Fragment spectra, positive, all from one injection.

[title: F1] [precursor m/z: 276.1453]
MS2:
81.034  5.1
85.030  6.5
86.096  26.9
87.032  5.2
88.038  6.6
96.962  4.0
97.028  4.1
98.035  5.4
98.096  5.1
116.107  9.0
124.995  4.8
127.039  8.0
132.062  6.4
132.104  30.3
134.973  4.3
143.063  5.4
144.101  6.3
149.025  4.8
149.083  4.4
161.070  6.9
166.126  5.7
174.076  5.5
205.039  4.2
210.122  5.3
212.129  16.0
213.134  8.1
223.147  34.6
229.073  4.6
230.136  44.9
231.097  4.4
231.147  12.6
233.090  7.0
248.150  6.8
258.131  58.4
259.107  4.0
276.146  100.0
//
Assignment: The ion is C12H22NO6+. This scan alone may not settle the call. Retention 0.6 min.

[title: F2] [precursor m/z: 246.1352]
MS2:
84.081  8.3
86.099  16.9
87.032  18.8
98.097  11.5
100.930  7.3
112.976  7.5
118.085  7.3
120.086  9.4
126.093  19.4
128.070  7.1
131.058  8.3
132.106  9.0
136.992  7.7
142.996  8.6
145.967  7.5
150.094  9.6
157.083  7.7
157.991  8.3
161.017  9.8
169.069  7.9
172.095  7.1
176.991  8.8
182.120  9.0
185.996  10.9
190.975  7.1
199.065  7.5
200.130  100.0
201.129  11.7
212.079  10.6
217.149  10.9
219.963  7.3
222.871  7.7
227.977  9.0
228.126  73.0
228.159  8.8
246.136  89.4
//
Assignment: Ion formula probably C11H20NO5+. Retention 0.6 min.
Peak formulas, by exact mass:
  84.081 C5H10N+ (loss of C6H10O5)
  98.097 C6H12N+ (loss of C5H8O5)
  126.093 C7H12NO+ (loss of C4H8O4)
  200.130 C10H18NO3+ (loss of CH2O2)
  228.126 C11H18NO4+ (loss of H2O)
  246.136 C11H20NO5+ (precursor)

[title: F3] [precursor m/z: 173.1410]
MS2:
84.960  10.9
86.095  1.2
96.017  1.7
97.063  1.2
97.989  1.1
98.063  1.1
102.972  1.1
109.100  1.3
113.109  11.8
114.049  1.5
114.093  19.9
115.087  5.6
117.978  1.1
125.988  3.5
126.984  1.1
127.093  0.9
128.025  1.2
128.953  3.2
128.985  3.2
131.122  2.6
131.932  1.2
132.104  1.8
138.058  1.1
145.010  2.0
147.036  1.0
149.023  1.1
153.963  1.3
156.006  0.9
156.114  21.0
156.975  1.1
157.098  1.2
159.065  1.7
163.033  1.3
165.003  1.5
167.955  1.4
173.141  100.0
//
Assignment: Ion formula probably C7H17N4O+. Retention 0.6 min.
Chance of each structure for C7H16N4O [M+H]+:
  0.14 Acetylagmatine, CC(=O)NCCCCNC(=N)N
  0.86 other
Peak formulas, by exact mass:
  114.093 C6H12NO+ (loss of CH5N3)
  115.087 C5H11N2O+ (loss of C2H6N2)
  156.114 C7H14N3O+ (loss of NH3)
  173.141 C7H17N4O+ (precursor)

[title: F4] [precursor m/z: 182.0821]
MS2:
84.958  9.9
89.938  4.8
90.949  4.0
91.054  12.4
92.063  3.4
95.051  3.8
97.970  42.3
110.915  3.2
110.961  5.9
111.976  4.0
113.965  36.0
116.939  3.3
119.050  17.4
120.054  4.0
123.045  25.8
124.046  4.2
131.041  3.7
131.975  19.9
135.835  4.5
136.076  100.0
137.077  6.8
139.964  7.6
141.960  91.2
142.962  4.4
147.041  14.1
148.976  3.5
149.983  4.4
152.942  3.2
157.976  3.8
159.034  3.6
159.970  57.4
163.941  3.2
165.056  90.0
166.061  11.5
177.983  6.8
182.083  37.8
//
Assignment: C9H11NO3, seen as [M+H]+; assigned to Tyrosine, NC(Cc1ccc(O)cc1)C(=O)O. Retention 0.6 min.

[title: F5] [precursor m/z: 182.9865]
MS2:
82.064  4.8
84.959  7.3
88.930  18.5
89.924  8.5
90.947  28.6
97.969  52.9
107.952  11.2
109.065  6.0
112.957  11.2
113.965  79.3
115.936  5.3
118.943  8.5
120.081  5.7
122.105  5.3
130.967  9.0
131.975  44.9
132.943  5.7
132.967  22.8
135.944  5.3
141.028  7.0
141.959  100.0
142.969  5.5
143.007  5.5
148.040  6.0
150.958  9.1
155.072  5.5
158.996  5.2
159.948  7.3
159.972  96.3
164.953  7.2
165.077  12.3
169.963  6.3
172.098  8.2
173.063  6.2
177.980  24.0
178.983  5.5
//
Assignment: Likely inorganic or metal-containing ion. Retention 0.7 min.

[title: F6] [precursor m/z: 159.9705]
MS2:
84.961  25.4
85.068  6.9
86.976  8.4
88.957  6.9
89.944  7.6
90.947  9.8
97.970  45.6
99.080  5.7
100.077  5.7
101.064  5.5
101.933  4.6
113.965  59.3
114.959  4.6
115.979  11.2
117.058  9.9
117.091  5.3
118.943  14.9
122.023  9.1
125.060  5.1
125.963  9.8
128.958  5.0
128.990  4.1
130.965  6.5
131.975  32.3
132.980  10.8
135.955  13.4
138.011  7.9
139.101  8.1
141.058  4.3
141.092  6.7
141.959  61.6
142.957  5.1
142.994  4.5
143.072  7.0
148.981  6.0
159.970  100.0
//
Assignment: Likely inorganic or metal-containing ion. Retention 0.6 min.

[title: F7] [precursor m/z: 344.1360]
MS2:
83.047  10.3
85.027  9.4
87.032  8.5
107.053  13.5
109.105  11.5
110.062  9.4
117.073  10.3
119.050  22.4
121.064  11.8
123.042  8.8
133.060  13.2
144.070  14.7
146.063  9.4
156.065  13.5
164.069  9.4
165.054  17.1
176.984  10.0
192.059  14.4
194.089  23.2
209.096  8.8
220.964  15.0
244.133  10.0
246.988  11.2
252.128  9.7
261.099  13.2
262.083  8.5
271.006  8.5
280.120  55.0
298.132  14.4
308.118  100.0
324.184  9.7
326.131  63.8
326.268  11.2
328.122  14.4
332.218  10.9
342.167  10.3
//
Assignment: Ion formula probably C15H22NO8+. Retention 0.6 min.

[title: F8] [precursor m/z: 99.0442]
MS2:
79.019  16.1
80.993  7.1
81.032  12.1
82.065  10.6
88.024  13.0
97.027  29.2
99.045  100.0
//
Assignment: Ion C5H7O2+, likely [M+H]+ of C5H6O2; structure open. Retention 0.7 min.

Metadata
Organism: Homo sapiens
MS platform: maXis
Material: stool
Clinical group: rotavirus vaccine responder
Cesarean delivery: No
Extract: 90% ethanol
Treatment: antibiotic use: <1 week
Study: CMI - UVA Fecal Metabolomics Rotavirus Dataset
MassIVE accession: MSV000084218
